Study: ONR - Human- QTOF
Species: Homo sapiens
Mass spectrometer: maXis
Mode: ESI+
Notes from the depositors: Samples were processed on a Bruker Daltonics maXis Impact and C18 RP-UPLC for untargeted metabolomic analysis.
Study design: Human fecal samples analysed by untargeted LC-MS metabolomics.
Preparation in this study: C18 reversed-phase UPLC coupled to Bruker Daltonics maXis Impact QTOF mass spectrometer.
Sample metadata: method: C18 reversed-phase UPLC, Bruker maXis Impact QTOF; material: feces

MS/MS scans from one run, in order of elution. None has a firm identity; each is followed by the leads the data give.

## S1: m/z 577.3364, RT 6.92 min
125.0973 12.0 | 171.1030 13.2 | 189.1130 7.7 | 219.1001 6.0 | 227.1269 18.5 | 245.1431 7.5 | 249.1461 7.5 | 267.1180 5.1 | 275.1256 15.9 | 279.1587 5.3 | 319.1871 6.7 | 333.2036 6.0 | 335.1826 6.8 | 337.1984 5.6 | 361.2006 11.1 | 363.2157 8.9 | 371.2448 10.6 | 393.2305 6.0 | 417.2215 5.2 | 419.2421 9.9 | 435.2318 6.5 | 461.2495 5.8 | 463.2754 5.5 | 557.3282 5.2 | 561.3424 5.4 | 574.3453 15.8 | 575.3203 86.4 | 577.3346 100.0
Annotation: No formula scored well. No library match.

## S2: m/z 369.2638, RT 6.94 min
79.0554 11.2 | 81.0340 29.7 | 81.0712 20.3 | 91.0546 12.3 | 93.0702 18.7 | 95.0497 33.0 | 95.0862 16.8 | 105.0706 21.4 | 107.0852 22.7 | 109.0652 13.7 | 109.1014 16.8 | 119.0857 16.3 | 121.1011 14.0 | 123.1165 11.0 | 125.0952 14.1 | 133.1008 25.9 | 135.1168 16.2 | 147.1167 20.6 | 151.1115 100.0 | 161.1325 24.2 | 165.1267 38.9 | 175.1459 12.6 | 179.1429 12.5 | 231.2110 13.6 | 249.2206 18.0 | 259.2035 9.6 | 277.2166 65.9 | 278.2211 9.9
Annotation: Likely the lipid MG 18:3;O (C21H36O5, [M+H]+).
Annotated peaks: 81.0340 = C5H5O+; 91.0546 = C7H7+; 93.0702 = C7H9+; 95.0497 = C6H7O+; 95.0862 = C7H11+; 105.0706 = C8H9+; 107.0852 = C8H11+; 109.0652 = C7H9O+; 109.1014 = C8H13+; 119.0857 = C9H11+; 121.1011 = C9H13+; 123.1165 = C9H15+; 125.0952 = C8H13O+; 133.1008 = C10H13+; 135.1168 = C10H15+; 147.1167 = C11H15+; 151.1115 = C10H15O+; 161.1325 = C12H17+; 165.1267 = C11H17O+; 179.1429 = C12H19O+; 231.2110 = C17H27+; 249.2206 = C17H29O+; 277.2166 = C18H29O2+ (C3H8O3 lost)

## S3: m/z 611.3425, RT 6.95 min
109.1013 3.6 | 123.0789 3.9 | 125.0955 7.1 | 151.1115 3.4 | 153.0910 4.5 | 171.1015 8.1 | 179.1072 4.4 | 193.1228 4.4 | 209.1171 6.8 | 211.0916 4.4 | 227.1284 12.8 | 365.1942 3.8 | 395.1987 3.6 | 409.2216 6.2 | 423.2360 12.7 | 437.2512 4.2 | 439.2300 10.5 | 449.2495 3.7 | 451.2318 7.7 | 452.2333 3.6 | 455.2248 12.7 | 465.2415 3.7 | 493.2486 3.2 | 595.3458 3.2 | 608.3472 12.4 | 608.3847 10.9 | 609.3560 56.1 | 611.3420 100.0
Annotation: Fragments with one fitting formula: 171.1015 C9H15O3+, 151.1115 C10H15O+, 109.1013 C8H13+. No formula scored well. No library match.
